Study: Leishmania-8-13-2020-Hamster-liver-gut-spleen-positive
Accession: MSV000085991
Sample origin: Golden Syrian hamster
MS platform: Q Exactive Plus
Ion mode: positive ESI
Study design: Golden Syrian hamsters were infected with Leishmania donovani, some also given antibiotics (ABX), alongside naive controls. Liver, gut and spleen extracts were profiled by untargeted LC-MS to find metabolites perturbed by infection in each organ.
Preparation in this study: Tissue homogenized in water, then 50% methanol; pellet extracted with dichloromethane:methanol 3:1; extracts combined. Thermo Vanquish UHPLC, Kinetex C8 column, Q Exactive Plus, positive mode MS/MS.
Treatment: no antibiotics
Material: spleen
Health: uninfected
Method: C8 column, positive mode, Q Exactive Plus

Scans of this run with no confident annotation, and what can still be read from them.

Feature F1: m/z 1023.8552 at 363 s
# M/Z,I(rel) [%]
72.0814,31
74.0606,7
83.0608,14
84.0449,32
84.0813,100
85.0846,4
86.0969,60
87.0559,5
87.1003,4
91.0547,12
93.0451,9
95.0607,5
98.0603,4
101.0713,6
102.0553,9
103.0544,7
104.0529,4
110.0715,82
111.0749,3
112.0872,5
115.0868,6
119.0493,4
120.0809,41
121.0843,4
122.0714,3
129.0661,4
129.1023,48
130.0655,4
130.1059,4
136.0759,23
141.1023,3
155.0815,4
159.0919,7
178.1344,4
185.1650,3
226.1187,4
Small ions: 120.0809 C8H10N+, 110.0715 C5H8N3+, 86.0969 C5H12N+, 84.0813 C5H10N+, 84.0449 C4H6NO+. Formula: undetermined. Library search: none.

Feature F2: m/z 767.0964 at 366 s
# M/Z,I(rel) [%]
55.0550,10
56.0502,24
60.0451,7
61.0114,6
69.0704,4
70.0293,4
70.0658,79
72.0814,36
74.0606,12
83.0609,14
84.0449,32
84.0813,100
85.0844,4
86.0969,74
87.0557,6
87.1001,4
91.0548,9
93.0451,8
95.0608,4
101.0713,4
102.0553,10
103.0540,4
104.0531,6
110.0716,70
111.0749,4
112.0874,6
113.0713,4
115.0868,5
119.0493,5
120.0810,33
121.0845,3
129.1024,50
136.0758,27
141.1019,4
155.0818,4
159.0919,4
Small ions: 110.0716 C5H8N3+, 86.0969 C5H12N+, 84.0813 C5H10N+, 72.0814 C4H10N+, 70.0658 C4H8N+. Formula: undetermined. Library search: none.

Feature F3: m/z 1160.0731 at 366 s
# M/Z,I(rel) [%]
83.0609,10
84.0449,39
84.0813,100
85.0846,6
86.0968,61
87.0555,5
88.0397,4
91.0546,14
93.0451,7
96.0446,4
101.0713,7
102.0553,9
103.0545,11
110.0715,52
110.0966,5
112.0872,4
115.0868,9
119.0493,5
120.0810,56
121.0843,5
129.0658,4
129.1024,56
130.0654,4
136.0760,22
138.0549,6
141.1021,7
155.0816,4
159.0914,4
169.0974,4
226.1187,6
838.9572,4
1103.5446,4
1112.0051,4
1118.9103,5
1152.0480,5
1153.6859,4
Small ions: 120.0810 C8H10N+, 110.0715 C5H8N3+, 86.0968 C5H12N+, 84.0813 C5H10N+, 84.0449 C4H6NO+. Formula: undetermined. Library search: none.

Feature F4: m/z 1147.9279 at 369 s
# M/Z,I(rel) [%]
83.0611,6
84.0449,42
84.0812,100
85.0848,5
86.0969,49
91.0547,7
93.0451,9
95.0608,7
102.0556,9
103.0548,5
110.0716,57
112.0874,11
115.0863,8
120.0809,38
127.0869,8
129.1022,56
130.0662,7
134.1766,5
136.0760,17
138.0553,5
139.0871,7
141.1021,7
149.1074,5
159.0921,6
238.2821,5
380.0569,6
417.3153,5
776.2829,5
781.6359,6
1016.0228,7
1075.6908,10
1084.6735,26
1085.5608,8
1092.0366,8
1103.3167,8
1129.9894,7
Small ions: 120.0809 C8H10N+, 110.0716 C5H8N3+, 86.0969 C5H12N+, 84.0812 C5H10N+, 84.0449 C4H6NO+. Formula: undetermined. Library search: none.

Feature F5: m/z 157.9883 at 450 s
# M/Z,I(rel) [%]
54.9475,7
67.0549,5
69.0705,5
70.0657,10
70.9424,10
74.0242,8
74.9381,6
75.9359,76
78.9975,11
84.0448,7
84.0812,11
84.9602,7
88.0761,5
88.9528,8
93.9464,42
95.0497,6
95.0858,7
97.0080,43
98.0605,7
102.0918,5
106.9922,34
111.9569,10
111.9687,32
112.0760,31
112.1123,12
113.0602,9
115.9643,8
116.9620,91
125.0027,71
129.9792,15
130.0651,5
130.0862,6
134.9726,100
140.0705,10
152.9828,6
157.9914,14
Formula: undetermined. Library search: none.
